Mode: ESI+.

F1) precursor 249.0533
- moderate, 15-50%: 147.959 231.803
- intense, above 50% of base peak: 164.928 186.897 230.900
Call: Likely inorganic or metal-containing ion. Confidence 0.65. Elutes at 68 s.

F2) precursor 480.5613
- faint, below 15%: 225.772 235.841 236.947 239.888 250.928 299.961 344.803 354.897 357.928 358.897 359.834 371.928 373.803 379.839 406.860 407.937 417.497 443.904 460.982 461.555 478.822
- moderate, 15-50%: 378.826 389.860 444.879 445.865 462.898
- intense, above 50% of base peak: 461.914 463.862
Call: Likely inorganic or metal-containing ion. Confidence 0.65. Elutes at 82 s.

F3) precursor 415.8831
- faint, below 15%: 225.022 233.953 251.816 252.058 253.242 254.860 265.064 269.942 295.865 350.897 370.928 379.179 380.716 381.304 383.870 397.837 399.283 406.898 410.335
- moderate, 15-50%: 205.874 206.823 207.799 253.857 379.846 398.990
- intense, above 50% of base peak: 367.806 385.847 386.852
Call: Likely inorganic or metal-containing ion. Confidence 0.65. Elutes at 102 s.

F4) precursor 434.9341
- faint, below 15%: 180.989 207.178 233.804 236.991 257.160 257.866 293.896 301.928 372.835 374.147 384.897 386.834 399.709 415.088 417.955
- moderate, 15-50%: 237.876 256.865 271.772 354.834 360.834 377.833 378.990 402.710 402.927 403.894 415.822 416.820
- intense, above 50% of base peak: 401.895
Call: Likely inorganic or metal-containing ion. Confidence 0.65. Elutes at 103 s.

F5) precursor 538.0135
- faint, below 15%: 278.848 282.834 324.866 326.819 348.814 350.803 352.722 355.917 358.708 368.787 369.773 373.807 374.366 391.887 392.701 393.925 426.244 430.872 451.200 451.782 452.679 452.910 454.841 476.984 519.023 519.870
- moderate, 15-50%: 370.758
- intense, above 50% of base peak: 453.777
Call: Likely inorganic or metal-containing ion. Confidence 0.65. Elutes at 128 s.

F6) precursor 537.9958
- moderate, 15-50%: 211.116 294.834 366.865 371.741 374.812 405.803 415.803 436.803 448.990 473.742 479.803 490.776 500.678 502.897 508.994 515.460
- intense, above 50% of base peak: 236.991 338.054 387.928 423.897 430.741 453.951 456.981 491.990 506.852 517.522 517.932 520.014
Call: Likely inorganic or metal-containing ion. Confidence 0.65. Elutes at 133 s.

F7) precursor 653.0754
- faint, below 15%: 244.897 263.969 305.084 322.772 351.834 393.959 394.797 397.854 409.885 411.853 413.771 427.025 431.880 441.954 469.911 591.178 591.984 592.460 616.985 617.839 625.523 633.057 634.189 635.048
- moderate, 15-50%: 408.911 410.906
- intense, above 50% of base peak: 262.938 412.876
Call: Likely inorganic or metal-containing ion. Confidence 0.65. Elutes at 179 s.

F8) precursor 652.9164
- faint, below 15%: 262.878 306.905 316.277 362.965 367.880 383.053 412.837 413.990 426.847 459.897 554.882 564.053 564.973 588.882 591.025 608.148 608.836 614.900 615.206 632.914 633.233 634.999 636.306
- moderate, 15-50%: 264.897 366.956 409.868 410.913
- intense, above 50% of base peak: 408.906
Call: Likely inorganic or metal-containing ion. Confidence 0.65. Elutes at 184 s.

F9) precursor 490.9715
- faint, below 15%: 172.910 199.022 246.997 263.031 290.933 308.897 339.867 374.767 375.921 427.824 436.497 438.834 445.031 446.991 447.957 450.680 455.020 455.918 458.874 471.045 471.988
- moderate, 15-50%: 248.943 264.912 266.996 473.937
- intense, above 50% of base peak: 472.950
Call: Likely inorganic or metal-containing ion. Confidence 0.65. Elutes at 203 s.

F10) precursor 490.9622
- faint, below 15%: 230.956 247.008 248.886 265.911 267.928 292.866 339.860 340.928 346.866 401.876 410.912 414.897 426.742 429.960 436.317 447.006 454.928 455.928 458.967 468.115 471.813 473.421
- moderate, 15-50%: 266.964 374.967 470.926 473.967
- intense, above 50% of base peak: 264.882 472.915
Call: Likely inorganic or metal-containing ion. Confidence 0.65. Elutes at 209 s.

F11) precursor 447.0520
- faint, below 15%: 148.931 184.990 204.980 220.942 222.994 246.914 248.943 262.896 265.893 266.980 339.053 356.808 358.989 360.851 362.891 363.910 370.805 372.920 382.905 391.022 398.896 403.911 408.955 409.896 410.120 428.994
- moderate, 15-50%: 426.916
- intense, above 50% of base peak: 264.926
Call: Likely inorganic or metal-containing ion. Confidence 0.65. Elutes at 226 s.

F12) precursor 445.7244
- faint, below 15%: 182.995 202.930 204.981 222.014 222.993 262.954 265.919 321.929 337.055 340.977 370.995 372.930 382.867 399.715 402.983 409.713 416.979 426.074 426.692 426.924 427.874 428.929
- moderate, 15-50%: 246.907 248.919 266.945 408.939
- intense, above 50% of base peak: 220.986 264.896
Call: Likely inorganic or metal-containing ion. Confidence 0.65. Elutes at 232 s.

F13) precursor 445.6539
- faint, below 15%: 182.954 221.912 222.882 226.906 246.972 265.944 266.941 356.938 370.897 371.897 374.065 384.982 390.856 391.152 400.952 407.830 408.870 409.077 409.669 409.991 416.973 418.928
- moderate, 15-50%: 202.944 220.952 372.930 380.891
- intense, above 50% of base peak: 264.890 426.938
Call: Likely inorganic or metal-containing ion. Confidence 0.65. Elutes at 239 s.

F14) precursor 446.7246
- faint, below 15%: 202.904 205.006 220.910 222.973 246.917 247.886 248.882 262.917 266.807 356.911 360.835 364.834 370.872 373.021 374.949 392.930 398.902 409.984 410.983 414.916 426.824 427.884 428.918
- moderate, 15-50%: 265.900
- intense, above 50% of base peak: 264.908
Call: Likely inorganic or metal-containing ion. Confidence 0.65. Elutes at 251 s.

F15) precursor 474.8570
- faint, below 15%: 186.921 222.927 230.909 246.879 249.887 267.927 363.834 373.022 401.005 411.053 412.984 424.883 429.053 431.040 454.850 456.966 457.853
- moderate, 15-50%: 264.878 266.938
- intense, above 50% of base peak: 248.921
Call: Likely inorganic or metal-containing ion. Confidence 0.65. Elutes at 275 s.

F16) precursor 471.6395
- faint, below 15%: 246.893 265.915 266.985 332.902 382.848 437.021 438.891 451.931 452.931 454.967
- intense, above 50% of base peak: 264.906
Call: Likely inorganic or metal-containing ion. Confidence 0.65. Elutes at 315 s.

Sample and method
Source: Fungi
Mass spectrometer: amaZon X
Preparation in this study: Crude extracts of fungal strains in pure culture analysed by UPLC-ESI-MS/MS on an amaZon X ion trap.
Run details: setting: root endosphere isolate; material: crude extract of pure fungal culture; method: UPLC-ESI-MS/MS, amaZon X
Project: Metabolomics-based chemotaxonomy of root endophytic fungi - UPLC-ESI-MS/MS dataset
